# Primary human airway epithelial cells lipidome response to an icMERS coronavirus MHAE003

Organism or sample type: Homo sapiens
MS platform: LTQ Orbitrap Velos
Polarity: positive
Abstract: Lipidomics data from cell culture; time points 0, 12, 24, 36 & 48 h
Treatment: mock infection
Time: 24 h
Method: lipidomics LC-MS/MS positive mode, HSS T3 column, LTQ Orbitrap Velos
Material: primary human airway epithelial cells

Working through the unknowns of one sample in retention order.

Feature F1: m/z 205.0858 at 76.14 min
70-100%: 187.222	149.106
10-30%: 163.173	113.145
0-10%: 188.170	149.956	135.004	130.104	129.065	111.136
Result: Ion formula probably C12H13O3+. This scan alone may not settle the call. Some main peaks are unassigned, so the spectrum may be mixed.

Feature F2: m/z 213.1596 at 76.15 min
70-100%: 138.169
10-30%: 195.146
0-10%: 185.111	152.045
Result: Ion formula probably C11H21N2O2+. Some main peaks are unassigned, so the spectrum may be mixed.

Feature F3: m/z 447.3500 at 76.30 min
70-100%: 149.023 [C8H5O3+]
10-30%: 361.025	123.116 [C9H15+]
0-10%: 383.385	326.048	168.007	163.145	147.848	109.101 [C8H13+]	95.085 [C7H11+]
Result: Ion formula probably C28H47O4+. This scan alone may not settle the call.

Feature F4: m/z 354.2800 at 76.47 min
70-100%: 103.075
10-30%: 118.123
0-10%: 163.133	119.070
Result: Fragments with one fitting formula: 163.133 C8H19O3+, 119.070 C5H11O3+, 118.123 C6H16NO+.

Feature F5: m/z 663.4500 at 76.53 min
70-100%: 551.328 [C34H48O4P+]
30-70%: 607.391 [C38H56O4P+]	495.265 [C30H40O4P+]
10-30%: 663.455 [C42H64O4P+ precursor]
0-10%: 439.204	356.389	338.379
Result: Tentatively Tris(2,4-di-tert-butylphenyl)phosphate, CC(C)(C)c1ccc(OP(=O)(Oc2ccc(C(C)(C)C)cc2C(C)(C)C)Oc2ccc(C(C)(C)C)cc2C(C)(C)C)c(C(C)(C)C)c1 (C42H63O4P, [M+H]+).
Candidates for C42H63O4P [M+H]+, with the chance of each: Tris(2,4-di-tert-butylphenyl)phosphate, CC(C)(C)c1ccc(OP(=O)(Oc2ccc(C(C)(C)C)cc2C(C)(C)C)Oc2ccc(C(C)(C)C)cc2C(C)(C)C)c(C(C)(C)C)c1 (0.65); other (0.35)

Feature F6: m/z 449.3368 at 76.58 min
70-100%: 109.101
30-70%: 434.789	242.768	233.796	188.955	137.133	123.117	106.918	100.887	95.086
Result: Ion formula probably C26H45N2O4+.

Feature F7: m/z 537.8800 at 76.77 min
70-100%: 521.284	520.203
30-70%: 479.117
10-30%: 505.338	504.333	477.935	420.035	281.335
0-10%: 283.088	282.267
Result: Likely inorganic or metal-containing ion. This scan alone may not settle the call.

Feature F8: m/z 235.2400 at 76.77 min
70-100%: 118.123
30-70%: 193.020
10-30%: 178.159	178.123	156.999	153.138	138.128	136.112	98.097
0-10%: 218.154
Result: Possibly a dimer of the ion at 118.123. Fragments with one fitting formula: 118.123 C6H16NO+.

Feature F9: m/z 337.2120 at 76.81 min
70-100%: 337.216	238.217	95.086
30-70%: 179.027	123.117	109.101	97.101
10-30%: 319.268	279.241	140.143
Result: Fragments with one fitting formula: 140.143 C9H18N+, 123.117 C9H15+, 109.101 C8H13+, 97.101 C7H13+, 95.086 C7H11+. Formula candidates: C18H29N2O4+ 0.37.

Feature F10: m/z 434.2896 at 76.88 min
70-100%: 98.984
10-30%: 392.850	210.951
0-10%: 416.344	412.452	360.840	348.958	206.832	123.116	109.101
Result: Ion formula probably C25H40NO5+. This scan alone may not settle the call. Some main peaks are unassigned, so the spectrum may be mixed.

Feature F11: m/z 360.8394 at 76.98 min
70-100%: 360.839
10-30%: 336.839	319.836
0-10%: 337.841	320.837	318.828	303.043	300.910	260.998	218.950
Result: Likely inorganic or metal-containing ion.

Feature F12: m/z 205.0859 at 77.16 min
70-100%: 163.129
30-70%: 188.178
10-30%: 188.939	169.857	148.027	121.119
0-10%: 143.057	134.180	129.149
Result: Ion formula probably C12H13O3+. This scan alone may not settle the call. Some main peaks are unassigned, so the spectrum may be mixed.

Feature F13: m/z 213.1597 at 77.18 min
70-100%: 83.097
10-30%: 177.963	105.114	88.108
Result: Composition C11H21N2O2+; not identified further. This scan alone may not settle the call. Some main peaks are unassigned, so the spectrum may be mixed.

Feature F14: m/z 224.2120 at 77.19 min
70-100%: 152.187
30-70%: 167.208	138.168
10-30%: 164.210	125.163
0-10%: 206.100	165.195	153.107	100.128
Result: Composition C13H26N3+; not identified further. This scan alone may not settle the call. Some main peaks are unassigned, so the spectrum may be mixed.

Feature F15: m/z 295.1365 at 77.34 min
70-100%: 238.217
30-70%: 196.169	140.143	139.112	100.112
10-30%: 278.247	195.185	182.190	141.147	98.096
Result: Fragments with one fitting formula: 100.112 C6H14N+, 98.096 C6H12N+.
